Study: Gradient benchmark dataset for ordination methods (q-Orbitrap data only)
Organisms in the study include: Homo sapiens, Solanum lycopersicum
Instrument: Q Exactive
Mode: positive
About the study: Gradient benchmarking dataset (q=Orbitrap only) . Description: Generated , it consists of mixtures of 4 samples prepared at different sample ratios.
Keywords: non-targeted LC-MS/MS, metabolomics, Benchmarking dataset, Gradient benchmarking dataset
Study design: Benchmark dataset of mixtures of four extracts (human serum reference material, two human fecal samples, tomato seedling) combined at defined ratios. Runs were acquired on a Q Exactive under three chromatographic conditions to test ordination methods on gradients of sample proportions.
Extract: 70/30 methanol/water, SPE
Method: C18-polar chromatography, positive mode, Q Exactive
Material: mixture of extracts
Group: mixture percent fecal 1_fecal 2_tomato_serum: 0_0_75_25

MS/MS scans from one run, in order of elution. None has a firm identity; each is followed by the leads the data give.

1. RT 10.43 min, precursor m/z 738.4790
(79.0544 m/z, 4470) "C6H7+"; (81.0701 m/z, 3501) "C6H9+"; (83.0493 m/z, 544) "C5H7O+"; (83.0856 m/z, 831) "C6H11+"; (91.0543 m/z, 2986) "C7H7+"; (93.0700 m/z, 5298) "C7H9+"; (95.0492 m/z, 1197) "C6H7O+"; (95.0856 m/z, 3059) "C7H11+"; (105.0699 m/z, 2321) "C8H9+"; (107.0855 m/z, 2126) "C8H11+"; (109.1011 m/z, 1171) "C8H13+"; (117.0698 m/z, 745) "C9H9+"; (119.0856 m/z, 1619) "C9H11+"; (121.1012 m/z, 1508); (129.0699 m/z, 1073) "C10H9+"; (133.1012 m/z, 1199) "C10H13+"; (135.1169 m/z, 797) "C10H15+"; (143.0857 m/z, 494) "C11H11+"; (145.1011 m/z, 1266) "C11H13+"; (147.1169 m/z, 2866) "C11H15+"; (161.1326 m/z, 1057) "C12H17+"; (171.1169 m/z, 1733) "C13H15+"; (189.1272 m/z, 634) "C13H17O+"; (207.1383 m/z, 1456) "C13H19O2+"; (261.2214 m/z, 593) "C18H29O+"; (281.1748 m/z, 4019) "C16H25O4+"; (335.2581 m/z, 5645) "C21H35O3+"; (541.3885 m/z, 10000) "C34H53O5+ (C6H15NO6 lost)"
Interpretation: Likely formula C40H64O11 ([M+NH4]+, ion C40H68NO11+). Another ion of the same compound would help confirm this.

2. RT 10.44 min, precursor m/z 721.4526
(79.0545 m/z, 6172) "C6H7+"; (81.0701 m/z, 4744) "C6H9+"; (83.0495 m/z, 858) "C5H7O+"; (91.0543 m/z, 3906) "C7H7+"; (93.0700 m/z, 7290) "C7H9+"; (95.0492 m/z, 1493) "C6H7O+"; (95.0857 m/z, 3918) "C7H11+"; (105.0700 m/z, 3274) "C8H9+"; (107.0855 m/z, 2671) "C8H11+"; (109.0647 m/z, 930) "C7H9O+"; (109.1015 m/z, 1100) "C8H13+"; (117.0701 m/z, 1254) "C9H9+"; (119.0855 m/z, 2727) "C9H11+"; (121.1012 m/z, 1497); (129.0698 m/z, 1046) "C10H9+"; (133.1013 m/z, 1190) "C10H13+"; (135.1168 m/z, 991) "C10H15+"; (145.1012 m/z, 1472) "C11H13+"; (147.1168 m/z, 3445) "C11H15+"; (159.1167 m/z, 938) "C12H15+"; (161.1325 m/z, 1451) "C12H17+"; (171.1164 m/z, 2610) "C13H15+"; (189.1268 m/z, 971) "C13H17O+"; (207.1385 m/z, 1993) "C13H19O2+"; (261.2218 m/z, 853) "C18H29O+"; (281.1751 m/z, 4695) "C16H25O4+"; (335.2584 m/z, 5444) "C21H35O3+"; (541.3882 m/z, 10000) "C34H53O5+ (C6H12O6 lost)"
Interpretation: Likely formula C40H64O11 ([M+H]+, ion C40H65O11+). Another ion of the same compound would help confirm this.

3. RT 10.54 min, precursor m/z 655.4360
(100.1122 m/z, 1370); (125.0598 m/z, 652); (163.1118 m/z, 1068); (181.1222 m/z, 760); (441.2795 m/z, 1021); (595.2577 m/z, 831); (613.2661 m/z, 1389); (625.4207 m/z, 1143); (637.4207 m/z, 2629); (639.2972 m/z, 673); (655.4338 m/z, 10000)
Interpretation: By mass alone: 163.1118 C11H15O+, 125.0598 C7H9O2+, 100.1122 C6H14N+. No confident formula. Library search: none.

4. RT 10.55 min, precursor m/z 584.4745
(71.0859 m/z, 2585) "C5H11+"; (73.0652 m/z, 1000) "C4H9O+"; (79.0545 m/z, 1354) "C6H7+"; (81.0702 m/z, 1225) "C6H9+"; (85.1011 m/z, 1810) "C6H13+"; (87.0443 m/z, 714) "C4H7O2+"; (89.0597 m/z, 10000) "C4H9O2+"; (91.0540 m/z, 1062) "C7H7+"; (93.0698 m/z, 1903) "C7H9+"; (95.0857 m/z, 1198) "C7H11+"; (97.1011 m/z, 1075) "C7H13+"; (105.0699 m/z, 2030) "C8H9+"; (107.0852 m/z, 794) "C8H11+"; (109.1009 m/z, 634) "C8H13+"; (119.0856 m/z, 1564) "C9H11+"; (121.1012 m/z, 1356); (131.0853 m/z, 709) "C10H11+"; (133.0861 m/z, 5059) "C6H13O3+"; (133.1013 m/z, 858) "C10H13+"; (145.1015 m/z, 1190) "C11H13+"; (157.1008 m/z, 777) "C12H13+"; (159.1168 m/z, 611) "C12H15+"; (161.1175 m/z, 577) "C8H17O3+"; (173.1316 m/z, 588) "C13H17+"; (177.1120 m/z, 1572) "C8H17O4+"; (259.7255 m/z, 602); (276.1844 m/z, 609); (371.2296 m/z, 786)
Interpretation: [M+NH4]+ of C30H62O9; a weak lead is CCCCCCCCCCCCCCOCCOCCOCCOCCOCCOCCOCCOCCO or something close to it. Likely class: Organooxygen compounds.
Structure candidates for C30H62O9 [M+NH4]+, most likely first: CCCCCCCCCCCCCCOCCOCCOCCOCCOCCOCCOCCOCCO: 42%; CCCCCCCCOCCOCCOCCOCCOCCOCCOCCOCCOCCCCCC: 7%; CCCCCCCOCCOCCOCCOCCOCCOCCOCCOCCOCCCCCCC: 6%; none of these: 45%

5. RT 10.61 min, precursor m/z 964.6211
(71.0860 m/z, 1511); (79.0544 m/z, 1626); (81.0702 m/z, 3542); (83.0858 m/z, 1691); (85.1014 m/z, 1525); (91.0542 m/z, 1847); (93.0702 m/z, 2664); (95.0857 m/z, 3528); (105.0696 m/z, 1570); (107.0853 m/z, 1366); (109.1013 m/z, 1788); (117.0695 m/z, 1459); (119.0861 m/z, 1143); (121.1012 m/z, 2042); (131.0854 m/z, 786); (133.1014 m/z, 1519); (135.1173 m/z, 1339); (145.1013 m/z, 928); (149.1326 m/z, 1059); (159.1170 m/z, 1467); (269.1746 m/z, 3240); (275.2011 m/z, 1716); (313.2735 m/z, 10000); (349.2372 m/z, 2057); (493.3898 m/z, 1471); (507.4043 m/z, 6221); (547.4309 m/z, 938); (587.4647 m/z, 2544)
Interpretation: By mass alone: 159.1170 C12H15+, 149.1326 C11H17+, 145.1013 C11H13+, 135.1173 C10H15+, 133.1014 C10H13+, 131.0854 C10H11+, 119.0861 C9H11+, 117.0695 C9H9+, 109.1013 C8H13+, 107.0853 C8H11+, 105.0696 C8H9+, 95.0857 C7H11+, 93.0702 C7H9+, 91.0542 C7H7+, 85.1014 C6H13+, 83.0858 C6H11+, 81.0702 C6H9+, 79.0544 C6H7+, 71.0860 C5H11+. Commonly read as 91.0542 (benzyl or tropylium), though other structures fit. No confident formula. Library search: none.

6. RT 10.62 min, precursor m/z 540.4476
(71.0859 m/z, 2399) "C5H11+"; (83.0856 m/z, 500) "C6H11+"; (85.1014 m/z, 1921) "C6H13+"; (89.0598 m/z, 10000); (97.1011 m/z, 558) "C7H13+"; (117.0916 m/z, 426) "C6H13O2+"; (133.0859 m/z, 5713); (177.1118 m/z, 885); (219.1207 m/z, 359); (256.2639 m/z, 897) "C16H34NO+"; (284.2960 m/z, 494); (296.9253 m/z, 425); (311.2939 m/z, 760); (327.2017 m/z, 625) "C14H31O8+"; (394.3566 m/z, 461); (469.3169 m/z, 402); (523.4182 m/z, 970)
Interpretation: [M+NH4]+ of C28H58O8; a weak lead is CCCCCCCCCCCCCCOCCOCCOCCOCCOCCOCCOCCO or something close to it. Likely class: Organooxygen compounds.
Structure candidates for C28H58O8 [M+NH4]+, most likely first: CCCCCCCCCCCCCCOCCOCCOCCOCCOCCOCCOCCO: 59%; none of these: 41%

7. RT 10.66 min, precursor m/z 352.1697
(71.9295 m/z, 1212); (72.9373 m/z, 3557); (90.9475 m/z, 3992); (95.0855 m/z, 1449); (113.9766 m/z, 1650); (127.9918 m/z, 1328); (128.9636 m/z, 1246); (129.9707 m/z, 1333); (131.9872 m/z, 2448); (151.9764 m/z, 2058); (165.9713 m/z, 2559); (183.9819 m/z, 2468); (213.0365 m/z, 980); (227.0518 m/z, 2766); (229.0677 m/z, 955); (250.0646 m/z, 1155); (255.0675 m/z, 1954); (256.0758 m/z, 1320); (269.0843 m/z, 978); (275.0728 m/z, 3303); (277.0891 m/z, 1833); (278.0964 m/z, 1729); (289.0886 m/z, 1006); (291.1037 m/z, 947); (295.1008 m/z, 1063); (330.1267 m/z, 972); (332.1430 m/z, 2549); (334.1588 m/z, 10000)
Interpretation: Probably not a sample metabolite as such: iron adduct ion, FeC18H32O3+.

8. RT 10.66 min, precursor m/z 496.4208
(71.0858 m/z, 2457) "C5H11+"; (73.0650 m/z, 426) "C4H9O+"; (83.0856 m/z, 479) "C6H11+"; (85.1012 m/z, 1785) "C6H13+"; (86.0967 m/z, 581); (89.0598 m/z, 10000); (97.1013 m/z, 607) "C7H13+"; (104.1070 m/z, 1364); (109.1010 m/z, 429) "C8H13+"; (133.0857 m/z, 5337); (177.1115 m/z, 1475); (184.0729 m/z, 1703); (229.1449 m/z, 416); (283.1756 m/z, 1130) "C12H27O7+"; (285.2783 m/z, 745); (329.3075 m/z, 322); (389.4662 m/z, 411); (391.3897 m/z, 340); (450.8682 m/z, 384); (479.3941 m/z, 1544) "C26H55O7+ (NH3 lost)"
Interpretation: [M+NH4]+ of C26H54O7; a weak lead is 3,6,9,12,15,18-Hexaoxadotriacontan-1-ol, CCCCCCCCCCCCCCOCCOCCOCCOCCOCCOCCO or something close to it. Likely class: Organooxygen compounds.
Structure candidates for C26H54O7 [M+NH4]+, most likely first: 3,6,9,12,15,18-Hexaoxadotriacontan-1-ol, CCCCCCCCCCCCCCOCCOCCOCCOCCOCCOCCO: 56%; none of these: 44%

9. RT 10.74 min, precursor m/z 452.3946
(71.0859 m/z, 3159) "C5H11+"; (85.1014 m/z, 1893) "C6H13+"; (89.0597 m/z, 10000); (133.0859 m/z, 4075); (169.0253 m/z, 765); (177.1125 m/z, 797); (193.8856 m/z, 472); (239.1482 m/z, 2218) "C10H23O6+"; (314.1037 m/z, 576); (435.3672 m/z, 1577) "C24H51O6+ (NH3 lost)"; (450.1146 m/z, 614)
Interpretation: [M+NH4]+ of C24H50O6; probably CCCCCCCCCCCCCCOCCOCCOCCOCCOCCO or a near isomer. Likely class: Organooxygen compounds.
Structure candidates for C24H50O6 [M+NH4]+, most likely first: CCCCCCCCCCCCCCOCCOCCOCCOCCOCCO: 72%; none of these: 28%

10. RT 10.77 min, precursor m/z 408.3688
(71.0859 m/z, 2595) "C5H11+"; (72.9376 m/z, 1116); (80.0581 m/z, 378); (85.1012 m/z, 1415) "C6H13+"; (89.0598 m/z, 10000); (95.0853 m/z, 420) "C7H11+"; (107.0701 m/z, 725) "C4H11O3+"; (113.9637 m/z, 3262); (117.0696 m/z, 397); (131.9743 m/z, 1554); (133.0861 m/z, 3735); (134.0452 m/z, 398); (151.0974 m/z, 508) "C6H15O4+"; (177.1124 m/z, 994); (195.1233 m/z, 2974) "C8H19O5+"; (226.2288 m/z, 416); (344.8080 m/z, 463); (376.2931 m/z, 596); (391.3411 m/z, 3840) "C22H47O5+ (NH3 lost)"
Interpretation: [M+NH4]+ of C22H46O5; a weak lead is 2-[2-[2-(2-tetradecoxyethoxy)ethoxy]ethoxy]ethanol, CCCCCCCCCCCCCCOCCOCCOCCOCCO or something close to it. Likely class: Organooxygen compounds.
Structure candidates for C22H46O5 [M+NH4]+, most likely first: 2-[2-[2-(2-tetradecoxyethoxy)ethoxy]ethoxy]ethanol, CCCCCCCCCCCCCCOCCOCCOCCOCCO: 65%; none of these: 35%

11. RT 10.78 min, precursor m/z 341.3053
(71.0859 m/z, 3521) "C5H11+"; (81.0701 m/z, 2189) "C6H9+"; (83.0857 m/z, 1103) "C6H11+"; (85.0966 m/z, 544); (85.1013 m/z, 2563) "C6H13+"; (86.0318 m/z, 564); (95.0854 m/z, 2939) "C7H11+"; (97.1012 m/z, 917) "C7H13+"; (109.1012 m/z, 764) "C8H13+"; (133.1022 m/z, 582); (150.0991 m/z, 510); (164.1194 m/z, 598) "C11H16O+•"; (165.1225 m/z, 528); (177.1276 m/z, 1188) "C12H17O+ (C9H24O2 lost)"; (178.1302 m/z, 975); (323.1218 m/z, 859); (341.3048 m/z, 10000) "precursor"
Interpretation: Ion formula C21H41O3+; adduct and structure open. Likely class: Glycerolipids.

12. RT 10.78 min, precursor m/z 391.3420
(71.0859 m/z, 2156) "C5H11+"; (72.0208 m/z, 292); (85.1013 m/z, 1139) "C6H13+"; (89.0598 m/z, 5820); (107.0704 m/z, 395); (130.9199 m/z, 341); (133.0866 m/z, 1764); (149.0235 m/z, 10000); (167.0341 m/z, 481); (195.1231 m/z, 977) "C8H19O5+ (C14H28 lost)"; (391.3426 m/z, 428) "precursor"
Interpretation: Tentative composition C22H47O5+.

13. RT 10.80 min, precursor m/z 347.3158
(71.0858 m/z, 2544) "C5H11+"; (85.1012 m/z, 1842) "C6H13+"; (89.0598 m/z, 10000); (133.0861 m/z, 1639); (151.0965 m/z, 2379) "C6H15O4+ (C14H28 lost)"
Interpretation: [M+H]+ of C20H42O4; a weak lead is 2-[2-(2-tetradecoxyethoxy)ethoxy]ethanol, CCCCCCCCCCCCCCOCCOCCOCCO or something close to it. Likely class: Organooxygen compounds.
Structure candidates for C20H42O4 [M+H]+, most likely first: 2-[2-(2-tetradecoxyethoxy)ethoxy]ethanol, CCCCCCCCCCCCCCOCCOCCOCCO: 41%; none of these: 59%

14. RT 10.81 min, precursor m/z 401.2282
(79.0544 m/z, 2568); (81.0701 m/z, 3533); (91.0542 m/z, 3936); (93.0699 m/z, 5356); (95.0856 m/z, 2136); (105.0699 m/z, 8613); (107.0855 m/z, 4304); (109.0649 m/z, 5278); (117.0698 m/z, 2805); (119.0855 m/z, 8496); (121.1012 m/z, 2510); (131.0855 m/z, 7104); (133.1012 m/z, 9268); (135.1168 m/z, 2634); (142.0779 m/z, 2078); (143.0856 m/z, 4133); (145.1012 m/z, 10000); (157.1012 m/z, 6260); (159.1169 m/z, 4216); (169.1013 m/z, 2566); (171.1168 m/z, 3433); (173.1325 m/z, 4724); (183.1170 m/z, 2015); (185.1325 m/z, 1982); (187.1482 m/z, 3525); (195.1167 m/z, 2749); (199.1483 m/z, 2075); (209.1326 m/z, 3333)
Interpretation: By mass alone: 173.1325 C13H17+, 171.1168 C13H15+, 169.1013 C13H13+, 159.1169 C12H15+, 157.1012 C12H13+, 145.1012 C11H13+, 143.0856 C11H11+, 135.1168 C10H15+, 133.1012 C10H13+, 131.0855 C10H11+, 119.0855 C9H11+, 117.0698 C9H9+, 109.0649 C7H9O+, 107.0855 C8H11+, 105.0699 C8H9+, 95.0856 C7H11+, 93.0699 C7H9+, 91.0542 C7H7+, 81.0701 C6H9+, 79.0544 C6H7+. Commonly read as 91.0542 (benzyl or tropylium), though other structures fit. No confident formula. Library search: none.

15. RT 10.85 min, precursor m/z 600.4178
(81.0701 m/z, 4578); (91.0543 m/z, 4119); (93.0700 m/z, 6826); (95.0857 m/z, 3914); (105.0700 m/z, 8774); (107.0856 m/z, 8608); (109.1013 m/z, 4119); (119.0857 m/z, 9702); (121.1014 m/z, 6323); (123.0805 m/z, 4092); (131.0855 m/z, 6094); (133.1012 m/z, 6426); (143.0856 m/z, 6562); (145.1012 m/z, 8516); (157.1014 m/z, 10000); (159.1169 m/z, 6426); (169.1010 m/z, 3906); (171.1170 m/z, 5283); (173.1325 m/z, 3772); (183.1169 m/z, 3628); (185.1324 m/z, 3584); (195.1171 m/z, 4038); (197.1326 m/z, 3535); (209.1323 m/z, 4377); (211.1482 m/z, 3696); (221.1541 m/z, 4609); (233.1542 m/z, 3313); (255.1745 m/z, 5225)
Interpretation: By mass alone: 173.1325 C13H17+, 171.1170 C13H15+, 169.1010 C13H13+, 159.1169 C12H15+, 157.1014 C12H13+, 145.1012 C11H13+, 143.0856 C11H11+, 133.1012 C10H13+, 131.0855 C10H11+, 123.0805 C8H11O+, 119.0857 C9H11+, 109.1013 C8H13+, 107.0856 C8H11+, 105.0700 C8H9+, 95.0857 C7H11+, 93.0700 C7H9+, 91.0543 C7H7+, 81.0701 C6H9+. Commonly read as 91.0543 (benzyl or tropylium), though other structures fit. Candidate ion formulas, none certain: C36H59NO4P+ (100% of fragment height). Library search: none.
